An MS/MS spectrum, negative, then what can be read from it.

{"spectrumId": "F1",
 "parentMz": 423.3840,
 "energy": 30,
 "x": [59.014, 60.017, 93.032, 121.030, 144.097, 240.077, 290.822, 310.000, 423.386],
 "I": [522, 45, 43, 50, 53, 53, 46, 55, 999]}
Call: Best ion formula, uncertain: C27H51O3-. This scan alone may not settle the call. Confidence 0.83. The spectrum may be mixed. It comes off at 4.3 min.
Peak assignments: 59.014 C2H3O2- | 423.386 C27H51O3- precursor

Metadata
Acquired on: Thermo Orbitrap ID-X Tribrid
Run type: pooled QC
Method: negative mode lipidomics, C18
Run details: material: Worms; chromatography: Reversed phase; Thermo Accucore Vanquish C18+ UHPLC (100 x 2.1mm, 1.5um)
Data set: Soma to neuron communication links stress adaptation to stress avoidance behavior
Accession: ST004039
